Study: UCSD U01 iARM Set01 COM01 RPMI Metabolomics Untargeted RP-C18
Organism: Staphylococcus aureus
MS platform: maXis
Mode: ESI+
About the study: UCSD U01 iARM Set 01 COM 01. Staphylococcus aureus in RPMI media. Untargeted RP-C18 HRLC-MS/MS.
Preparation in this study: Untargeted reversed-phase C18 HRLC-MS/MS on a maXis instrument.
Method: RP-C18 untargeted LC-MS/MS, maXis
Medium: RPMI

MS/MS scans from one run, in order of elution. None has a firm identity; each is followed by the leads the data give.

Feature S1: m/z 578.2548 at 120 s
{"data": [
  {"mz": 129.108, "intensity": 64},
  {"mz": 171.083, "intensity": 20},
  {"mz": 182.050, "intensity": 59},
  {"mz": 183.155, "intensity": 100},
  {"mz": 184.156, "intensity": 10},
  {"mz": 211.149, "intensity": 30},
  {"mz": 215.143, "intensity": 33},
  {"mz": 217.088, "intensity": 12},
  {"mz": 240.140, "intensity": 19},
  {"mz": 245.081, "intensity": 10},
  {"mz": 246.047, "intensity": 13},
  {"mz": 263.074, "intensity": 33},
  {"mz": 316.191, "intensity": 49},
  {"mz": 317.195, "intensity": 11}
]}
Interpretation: Tentative composition C23H40N5O10S+. The call may need more than this one scan. Confidence 0.61.
Assigned peaks: 211.149 = C16H19+ | 215.143 = C15H19O+ | 316.191 = C19H26NO3+

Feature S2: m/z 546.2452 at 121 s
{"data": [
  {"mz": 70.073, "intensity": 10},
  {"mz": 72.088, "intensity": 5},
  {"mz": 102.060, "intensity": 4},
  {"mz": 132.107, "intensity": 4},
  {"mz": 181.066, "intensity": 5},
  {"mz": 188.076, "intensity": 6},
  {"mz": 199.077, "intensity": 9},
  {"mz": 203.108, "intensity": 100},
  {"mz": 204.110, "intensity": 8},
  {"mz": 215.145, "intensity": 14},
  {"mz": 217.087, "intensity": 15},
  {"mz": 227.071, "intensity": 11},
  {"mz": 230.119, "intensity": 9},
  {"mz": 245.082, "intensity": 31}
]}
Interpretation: Ion C22H36N5O11+, likely [M+H]+ of C22H35N5O11; structure open. Confidence 0.88.
Assigned peaks: 181.066 = C13H9O+ | 199.077 = C13H11O2+ | 203.108 = C13H15O2+ | 215.145 = C15H19O+ | 217.087 = C13H13O3+ | 227.071 = C14H11O3+ | 230.119 = C14H16NO2+
Structure candidates for C22H35N5O11 [M+H]+, most likely first: 13% CC(C)C(NC(=O)C(CCC(=O)O)NC(=O)C(N)CC(=O)O)C(=O)N1CCCC1C(=O)NC(CO)C(=O)O (in silico) | 4% CC(C)C(NC(=O)C(CC(=O)O)NC(=O)C(N)CCC(=O)O)C(=O)N1CCCC1C(=O)NC(CO)C(=O)O (in silico) | 83% something else

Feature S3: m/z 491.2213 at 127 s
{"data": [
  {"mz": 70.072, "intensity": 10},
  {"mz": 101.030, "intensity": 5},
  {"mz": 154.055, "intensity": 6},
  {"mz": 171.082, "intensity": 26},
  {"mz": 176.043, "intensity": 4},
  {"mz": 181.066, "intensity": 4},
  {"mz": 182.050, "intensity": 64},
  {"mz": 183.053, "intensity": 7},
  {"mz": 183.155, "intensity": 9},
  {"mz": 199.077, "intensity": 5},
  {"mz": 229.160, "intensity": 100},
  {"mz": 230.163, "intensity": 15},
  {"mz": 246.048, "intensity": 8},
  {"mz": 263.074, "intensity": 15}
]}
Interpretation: Ion C20H35N4O8S+, likely [M+H]+ of C20H34N4O8S; structure open. This scan alone may not settle the call. Confidence 0.85.
Assigned peaks: 181.066 = C13H9O+ | 182.050 = C5H12NO4S+ | 229.160 = C16H21O+

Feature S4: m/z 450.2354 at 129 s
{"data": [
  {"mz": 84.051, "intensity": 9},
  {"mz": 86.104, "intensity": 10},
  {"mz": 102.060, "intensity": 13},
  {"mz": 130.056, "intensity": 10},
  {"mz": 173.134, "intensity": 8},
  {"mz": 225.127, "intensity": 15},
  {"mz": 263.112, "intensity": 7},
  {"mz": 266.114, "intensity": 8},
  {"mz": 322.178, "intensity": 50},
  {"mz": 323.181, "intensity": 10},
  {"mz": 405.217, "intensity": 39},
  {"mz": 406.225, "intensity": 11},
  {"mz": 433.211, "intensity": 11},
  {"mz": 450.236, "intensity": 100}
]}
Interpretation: Composition C19H33N5NaO6+; not identified further. This scan alone may not settle the call.

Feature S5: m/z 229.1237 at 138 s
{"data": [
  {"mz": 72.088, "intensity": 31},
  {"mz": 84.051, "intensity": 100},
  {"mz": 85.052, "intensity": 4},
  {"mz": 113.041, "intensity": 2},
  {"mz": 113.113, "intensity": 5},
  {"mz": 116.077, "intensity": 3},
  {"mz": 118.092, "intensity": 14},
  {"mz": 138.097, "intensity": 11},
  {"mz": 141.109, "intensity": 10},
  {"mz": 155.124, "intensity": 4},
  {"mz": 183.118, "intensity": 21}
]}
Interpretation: Tentative composition C12H21O2S+. The call may need more than this one scan. Some main peaks are unassigned, so the spectrum may be mixed.

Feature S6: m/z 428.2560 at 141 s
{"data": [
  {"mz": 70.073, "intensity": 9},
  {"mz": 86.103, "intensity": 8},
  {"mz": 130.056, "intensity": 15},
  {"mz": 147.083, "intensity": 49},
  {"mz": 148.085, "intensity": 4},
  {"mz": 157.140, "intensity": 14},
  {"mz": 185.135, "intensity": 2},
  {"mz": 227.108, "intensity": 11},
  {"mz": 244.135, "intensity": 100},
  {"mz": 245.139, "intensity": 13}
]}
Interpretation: Tentative composition C19H34N5O6+. Some main peaks are unassigned, so the spectrum may be mixed.

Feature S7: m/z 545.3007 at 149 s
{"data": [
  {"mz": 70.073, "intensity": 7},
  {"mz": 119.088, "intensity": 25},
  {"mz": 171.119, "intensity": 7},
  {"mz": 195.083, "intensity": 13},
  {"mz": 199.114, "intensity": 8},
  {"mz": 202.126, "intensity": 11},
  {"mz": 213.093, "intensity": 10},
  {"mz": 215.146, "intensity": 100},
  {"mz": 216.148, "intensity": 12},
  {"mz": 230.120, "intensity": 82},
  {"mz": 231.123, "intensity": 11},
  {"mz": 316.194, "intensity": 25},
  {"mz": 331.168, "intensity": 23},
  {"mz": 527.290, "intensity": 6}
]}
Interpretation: Ion C23H41N6O9+, likely [M+H]+ of C23H40N6O9; structure open. This scan alone may not settle the call. Confidence 0.82.
Assigned peaks: 215.146 = C15H19O+ | 230.120 = C14H16NO2+ | 331.168 = C11H27N2O9+
Structure candidates for C23H40N6O9 [M+H]+, most likely first: 18% CC(C)C(NC(=O)C1CCCN1C(=O)C(NC(=O)C(CCC(N)=O)NC(=O)C(N)C(C)O)C(C)O)C(=O)O (in silico) | 82% something else

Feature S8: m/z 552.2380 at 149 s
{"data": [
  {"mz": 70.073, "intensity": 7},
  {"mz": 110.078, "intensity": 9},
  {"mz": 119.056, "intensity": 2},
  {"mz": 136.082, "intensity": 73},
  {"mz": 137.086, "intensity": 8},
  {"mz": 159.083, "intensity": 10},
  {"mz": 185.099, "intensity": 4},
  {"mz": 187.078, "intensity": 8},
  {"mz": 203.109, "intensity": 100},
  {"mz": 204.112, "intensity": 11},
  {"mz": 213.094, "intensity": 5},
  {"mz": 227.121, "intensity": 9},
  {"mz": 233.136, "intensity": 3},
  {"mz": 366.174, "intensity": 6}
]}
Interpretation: Tentative composition C24H34N5O10+. This scan alone may not settle the call. Some main peaks are unassigned, so the spectrum may be mixed.
